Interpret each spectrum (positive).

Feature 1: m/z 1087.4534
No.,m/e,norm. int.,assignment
1,195.062,29,C8H12NaO4+
2,209.078,7,C9H14NaO4+
3,281.099,60,C12H18NaO6+
4,295.114,14,C13H20NaO6+
5,299.109,8,C12H20NaO7+
6,367.135,37,C16H24NaO8+
7,381.151,13,C17H26NaO8+
8,385.146,8,C16H26NaO9+
9,453.172,22,C20H30NaO10+
10,467.187,12,C21H32NaO10+
11,471.182,7,C20H32NaO11+
12,539.209,12,
13,553.225,12,
14,557.219,7,
15,639.260,10,C29H44NaO14+
16,643.255,7,C28H44NaO15+
17,725.296,8,C33H50NaO16+
18,1087.453,100,precursor
Call: Best ion formula, uncertain: C49H76NaO25+. Confidence 0.51. RT 421 s.

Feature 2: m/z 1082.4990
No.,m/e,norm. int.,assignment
1,87.044,7,C4H7O2+
2,101.060,2,
3,155.070,100,C8H11O3+
4,156.073,4,
5,173.080,8,C8H13O4+
6,241.106,21,C12H17O5+
7,259.117,12,C12H19O6+
8,327.143,7,C16H23O7+
9,345.153,12,C16H25O8+
10,431.190,5,C20H31O10+
Call: Best ion formula, uncertain: C49H80NO25+. Confidence 0.53. RT 421 s.

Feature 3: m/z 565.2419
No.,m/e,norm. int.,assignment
1,69.070,21,C5H9+
2,85.065,14,C5H9O+
3,95.049,5,C6H7O+
4,113.059,5,C6H9O2+
5,245.117,5,C15H17O3+
6,295.096,5,C18H15O4+
7,321.111,6,C20H17O4+
8,349.106,6,C21H17O5+
9,361.143,5,C23H21O4+
10,363.159,15,C23H23O4+
11,391.153,17,C24H23O5+
12,459.216,9,C29H31O5+
13,463.172,5,C27H27O7+
14,477.227,27,C29H33O6+ (C3H4O3 lost)
15,478.230,5,
16,487.211,22,C30H31O6+ (C2H6O3 lost)
17,505.221,100,C30H33O7+ (C2H4O2 lost)
18,506.224,20,
Call: Best ion formula, uncertain: C32H37O9+. Confidence 0.86. RT 421 s.

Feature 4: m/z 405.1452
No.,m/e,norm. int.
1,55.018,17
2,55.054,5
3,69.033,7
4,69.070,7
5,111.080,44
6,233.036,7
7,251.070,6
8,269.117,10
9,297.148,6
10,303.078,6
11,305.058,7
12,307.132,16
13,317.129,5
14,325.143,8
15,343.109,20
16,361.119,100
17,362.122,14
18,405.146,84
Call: Tentative formulas, best first: C21H26O6P+ (95% of fragment height). If right, neutral C21H25O6P, [M+H]+. Under C21H26O6P+: assigned ions: 361.119 C19H22O5P+, 343.109 C19H20O4P+, 317.129 C18H22O3P+, 307.132 C20H19O3+, 305.058 C15H14O5P+, 303.078 C16H16O4P+, 297.148 C19H21O3+, 269.117 C17H17O3+, 251.070 C16H11O3+, 233.036 C12H10O3P+, 111.080 C7H11O+, 69.070 C5H9+, 69.033 C4H5O+, 55.054 C4H7+, 55.018 C3H3O+. RT 423 s.

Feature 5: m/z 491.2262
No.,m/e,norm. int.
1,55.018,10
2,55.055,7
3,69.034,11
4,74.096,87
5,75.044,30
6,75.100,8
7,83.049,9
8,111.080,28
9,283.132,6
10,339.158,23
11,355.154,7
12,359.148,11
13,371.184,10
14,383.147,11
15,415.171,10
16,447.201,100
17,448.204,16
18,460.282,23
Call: Low-mass fragments fit 111.080 C7H11O+, 83.049 C5H7O+, 75.044 C3H7O2+, 74.096 C4H12N+, 69.034 C4H5O+, 55.055 C4H7+, 55.018 C3H3O+. RT 426 s.

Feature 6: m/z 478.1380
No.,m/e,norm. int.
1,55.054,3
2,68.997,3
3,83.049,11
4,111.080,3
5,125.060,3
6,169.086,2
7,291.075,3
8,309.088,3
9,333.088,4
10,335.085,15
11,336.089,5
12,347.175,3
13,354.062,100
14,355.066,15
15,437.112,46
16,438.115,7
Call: Tentative formulas, best first: C19H28NO11S+ (87% of fragment height). Low-mass fragments fit 83.049 C5H7O+. RT 427 s.

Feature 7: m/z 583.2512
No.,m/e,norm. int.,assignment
1,69.070,28,C5H9+
2,85.065,12,C5H9O+
3,115.075,10,C6H11O2+
4,213.091,9,C14H13O2+
5,231.137,11,C15H19O2+
6,257.117,11,C16H17O3+
7,275.128,16,C16H19O4+
8,291.076,10,
9,363.159,16,C23H23O4+
10,391.152,18,C24H23O5+
11,459.216,10,C29H31O5+
12,477.226,18,C29H33O6+
13,487.211,32,C30H31O6+ (C2H8O4 lost)
14,505.221,100,C30H33O7+ (C2H6O3 lost)
15,506.226,20,
16,523.233,14,C30H35O8+ (C2H4O2 lost)
17,541.243,17,C30H37O9+ (C2H2O lost)
18,583.253,25,precursor
Call: Best ion formula, uncertain: C32H39O10+. Confidence 0.62. RT 430 s.

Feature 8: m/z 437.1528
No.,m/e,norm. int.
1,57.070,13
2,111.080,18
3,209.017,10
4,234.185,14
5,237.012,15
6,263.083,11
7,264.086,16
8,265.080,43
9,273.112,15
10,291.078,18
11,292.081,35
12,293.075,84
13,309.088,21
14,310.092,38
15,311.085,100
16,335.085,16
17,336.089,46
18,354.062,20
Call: Low-mass fragments fit 111.080 C7H11O+, 57.070 C4H9+. RT 430 s.

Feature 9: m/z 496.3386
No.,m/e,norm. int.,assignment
1,74.096,15,C4H12N+
2,111.080,3,C7H11O+
3,123.117,2,C9H15+
4,220.169,4,C14H22NO+
5,354.062,10,
6,355.069,6,
7,391.130,1,
8,392.133,3,
9,393.128,4,
10,436.277,1,
11,454.295,2,
12,455.121,3,
13,455.298,1,
14,464.313,44,C23H47NO6P+ (CH4O lost)
15,465.316,7,
16,466.328,13,C23H49NO6P+ (CH2O lost)
17,467.332,2,
18,496.339,100,precursor
Call: Best ion formula, uncertain: C24H51NO7P+. Confidence 0.69. RT 431 s.

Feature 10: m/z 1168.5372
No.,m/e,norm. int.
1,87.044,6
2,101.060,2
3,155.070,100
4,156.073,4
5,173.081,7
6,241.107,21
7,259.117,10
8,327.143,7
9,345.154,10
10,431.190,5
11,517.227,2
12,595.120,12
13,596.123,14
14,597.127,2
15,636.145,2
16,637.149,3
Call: Low-mass fragments fit 155.070 C8H11O3+, 87.044 C4H7O2+. RT 431 s.

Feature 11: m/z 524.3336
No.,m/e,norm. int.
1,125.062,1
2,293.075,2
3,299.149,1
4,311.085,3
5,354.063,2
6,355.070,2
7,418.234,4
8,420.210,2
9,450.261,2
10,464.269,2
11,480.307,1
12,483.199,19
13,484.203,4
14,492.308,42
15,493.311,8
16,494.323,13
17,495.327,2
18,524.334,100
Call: Losses from the precursor: CH2O to 494.323, CH4O to 492.308. RT 431 s.

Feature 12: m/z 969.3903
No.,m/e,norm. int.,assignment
1,195.062,43,C8H12NaO4+
2,281.099,93,C12H18NaO6+
3,282.102,5,
4,367.135,61,C16H24NaO8+
5,368.139,4,
6,453.172,39,C20H30NaO10+
7,454.175,4,
8,539.209,28,C24H36NaO12+
9,540.212,3,
10,625.244,18,C28H42NaO14+
11,626.248,2,
12,711.280,11,C32H48NaO16+
13,797.317,6,C36H54NaO18+
14,883.354,5,
15,969.390,100,precursor
Call: C44H66NaO22+; most likely C44H66O22 as [M+Na]+. No structure assigned. Confidence 0.89. RT 433 s.
Chance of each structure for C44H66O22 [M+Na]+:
CC1CC(=O)OC(C)CC(=O)OC(C)CC(=O)OC(C)CC(=O)OC(C)CC(=O)OC(C)CC(=O)OC(C)CC(=O)OC(C)CC(=O)OC(C)CC(=O)OC(C)CC(=O)OC(C)CC(=O)O1 (in silico): 0.20
something else: 0.80

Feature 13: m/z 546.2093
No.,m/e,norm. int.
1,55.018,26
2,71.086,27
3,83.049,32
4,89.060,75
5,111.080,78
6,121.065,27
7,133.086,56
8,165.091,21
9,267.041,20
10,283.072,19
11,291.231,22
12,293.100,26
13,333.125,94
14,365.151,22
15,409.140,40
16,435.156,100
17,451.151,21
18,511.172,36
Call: Tentative formulas, best first: C29H33NNaO8+ (100% of fragment height). Losses from the precursor: H2O + NH3 to 511.172. Low-mass fragments fit 133.086 C6H13O3+, 121.065 C8H9O+, 111.080 C7H11O+, 89.060 C4H9O2+, 83.049 C5H7O+, 71.086 C5H11+, 55.018 C3H3O+. Possible markers: 133.086 (polyethylene glycol unit), 89.060 (polyethylene glycol unit). RT 434 s.

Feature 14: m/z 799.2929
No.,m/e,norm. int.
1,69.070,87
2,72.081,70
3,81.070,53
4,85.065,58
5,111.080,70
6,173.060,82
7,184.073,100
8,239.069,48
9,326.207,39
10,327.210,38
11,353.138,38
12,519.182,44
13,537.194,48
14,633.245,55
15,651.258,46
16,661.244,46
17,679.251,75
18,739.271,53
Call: Losses from the precursor: C2H4O2 to 739.271. Low-mass fragments fit 111.080 C7H11O+, 85.065 C5H9O+, 81.070 C6H9+, 72.081 C4H10N+, 69.070 C5H9+. RT 435 s.

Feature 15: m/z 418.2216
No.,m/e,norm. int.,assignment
1,55.018,2,
2,55.054,3,
3,83.049,5,C5H7O+
4,111.080,11,C7H11O+
5,200.091,2,
6,231.101,4,
7,285.112,10,C17H17O4+
8,285.148,3,
9,303.122,7,C17H19O5+
10,341.174,100,C21H25O4+ (C2H7NO2 lost)
11,342.177,15,
12,348.124,6,
13,369.168,5,C22H25O5+ (CH7NO lost)
14,375.115,5,
15,376.120,13,
16,385.200,3,
17,399.272,4,
18,401.195,4,C23H29O6+ (NH3 lost)
Call: Best ion formula, uncertain: C23H32NO6+. Confidence 0.84. RT 436 s.

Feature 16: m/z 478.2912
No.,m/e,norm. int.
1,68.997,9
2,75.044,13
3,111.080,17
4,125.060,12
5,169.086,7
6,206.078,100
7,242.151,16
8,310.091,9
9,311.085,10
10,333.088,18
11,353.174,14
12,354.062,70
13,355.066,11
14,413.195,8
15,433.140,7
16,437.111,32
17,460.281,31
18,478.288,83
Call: Losses from the precursor: H2O to 460.281. Low-mass fragments fit 125.060 C7H9O2+, 111.080 C7H11O+, 75.044 C3H7O2+. RT 438 s.

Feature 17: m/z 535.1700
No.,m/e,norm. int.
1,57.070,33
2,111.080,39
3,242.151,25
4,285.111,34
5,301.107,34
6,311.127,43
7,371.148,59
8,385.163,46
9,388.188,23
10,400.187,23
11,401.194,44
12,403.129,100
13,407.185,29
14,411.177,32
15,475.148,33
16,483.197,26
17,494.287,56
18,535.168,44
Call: Losses from the precursor: C2H4O2 to 475.148, C5H8O4 to 403.129. Low-mass fragments fit 111.080 C7H11O+, 57.070 C4H9+. RT 440 s.

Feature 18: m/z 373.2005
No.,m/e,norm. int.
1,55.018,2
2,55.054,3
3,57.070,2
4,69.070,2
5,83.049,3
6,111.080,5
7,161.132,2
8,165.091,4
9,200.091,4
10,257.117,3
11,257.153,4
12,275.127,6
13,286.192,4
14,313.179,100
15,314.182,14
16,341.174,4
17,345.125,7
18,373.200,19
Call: Tentative formulas, best first: C22H29O5+ (76% of fragment height). Losses from the precursor: C2H4O2 to 313.179. Low-mass fragments fit 111.080 C7H11O+. RT 441 s.

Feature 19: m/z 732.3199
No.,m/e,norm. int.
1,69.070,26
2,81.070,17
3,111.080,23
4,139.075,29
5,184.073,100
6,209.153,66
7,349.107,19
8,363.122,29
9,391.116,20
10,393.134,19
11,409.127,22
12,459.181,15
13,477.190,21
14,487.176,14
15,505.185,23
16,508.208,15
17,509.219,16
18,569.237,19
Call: Low-mass fragments fit 111.080 C7H11O+, 81.070 C6H9+, 69.070 C5H9+. RT 443 s.

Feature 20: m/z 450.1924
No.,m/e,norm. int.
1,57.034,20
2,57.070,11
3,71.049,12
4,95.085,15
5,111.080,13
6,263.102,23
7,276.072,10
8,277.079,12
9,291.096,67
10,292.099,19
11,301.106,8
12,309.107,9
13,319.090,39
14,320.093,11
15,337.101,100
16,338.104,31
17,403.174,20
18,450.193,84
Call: Low-mass fragments fit 111.080 C7H11O+, 95.085 C7H11+, 71.049 C4H7O+, 57.070 C4H9+, 57.034 C3H5O+. RT 444 s.

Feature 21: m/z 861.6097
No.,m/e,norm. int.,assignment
1,86.096,6,C5H12N+
2,119.085,3,
3,121.101,3,
4,133.101,3,
5,147.116,9,C11H15+
6,161.132,5,C12H17+
7,175.148,3,
8,203.143,9,C14H19O+
9,220.169,16,C14H22NO+
10,291.210,3,
11,302.211,3,
12,394.309,14,C27H40NO+
13,404.294,6,C28H38NO+
14,421.159,3,
15,422.162,2,
16,422.304,100,
17,423.307,15,
18,440.314,7,
Call: Best ion formula, uncertain: C49H86N2O8P+. Class: Glycerophospholipids. Confidence 0.60. RT 446 s.

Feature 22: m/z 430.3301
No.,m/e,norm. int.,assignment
1,119.085,4,C9H11+
2,161.132,6,C12H17+
3,163.148,4,C12H19+
4,170.117,15,C9H16NO2+
5,182.117,13,C10H16NO2+
6,214.107,51,
7,218.153,6,C14H20NO+
8,220.169,100,C14H22NO+
9,221.173,9,
10,340.226,6,
11,355.298,7,C25H39O+ (C2H5NO2 lost)
12,358.236,6,C22H32NO3+ (C5H12 lost)
13,380.294,5,C26H38NO+ (CH6O2 lost)
14,394.273,9,
15,398.304,51,C26H40NO2+ (CH4O lost)
16,399.308,9,
17,412.283,43,
18,413.287,8,
Call: Best ion formula, uncertain: C27H44NO3+. Confidence 0.90. RT 449 s.

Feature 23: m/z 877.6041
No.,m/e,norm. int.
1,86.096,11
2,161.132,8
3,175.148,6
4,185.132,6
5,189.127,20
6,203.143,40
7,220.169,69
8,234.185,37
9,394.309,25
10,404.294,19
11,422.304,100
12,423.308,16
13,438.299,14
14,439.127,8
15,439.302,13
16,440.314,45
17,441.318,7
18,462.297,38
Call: Low-mass fragments fit 161.132 C12H17+, 86.096 C5H12N+. RT 451 s.

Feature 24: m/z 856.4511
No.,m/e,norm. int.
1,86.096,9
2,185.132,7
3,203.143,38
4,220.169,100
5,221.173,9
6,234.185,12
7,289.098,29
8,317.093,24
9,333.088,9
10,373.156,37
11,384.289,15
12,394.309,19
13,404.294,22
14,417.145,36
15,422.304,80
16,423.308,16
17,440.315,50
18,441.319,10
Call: Low-mass fragments fit 86.096 C5H12N+. RT 452 s.

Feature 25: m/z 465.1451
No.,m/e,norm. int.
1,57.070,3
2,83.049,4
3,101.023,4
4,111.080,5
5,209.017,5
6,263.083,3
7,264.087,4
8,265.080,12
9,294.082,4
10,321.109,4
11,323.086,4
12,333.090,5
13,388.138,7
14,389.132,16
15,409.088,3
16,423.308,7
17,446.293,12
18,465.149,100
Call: Low-mass fragments fit 111.080 C7H11O+, 101.023 C4H5O3+, 83.049 C5H7O+, 57.070 C4H9+. RT 453 s.

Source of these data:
Organism or sample type: Alternaria
MS platform: Q Exactive
Study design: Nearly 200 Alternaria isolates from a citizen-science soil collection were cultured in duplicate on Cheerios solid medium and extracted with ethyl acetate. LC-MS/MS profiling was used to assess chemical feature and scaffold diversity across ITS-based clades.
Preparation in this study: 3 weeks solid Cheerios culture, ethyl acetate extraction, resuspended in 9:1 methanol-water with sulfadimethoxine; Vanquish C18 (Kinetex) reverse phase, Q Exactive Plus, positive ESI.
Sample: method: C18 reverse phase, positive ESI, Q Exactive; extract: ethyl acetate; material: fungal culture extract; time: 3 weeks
Title: Chemical and Genetic Fungal Diversity
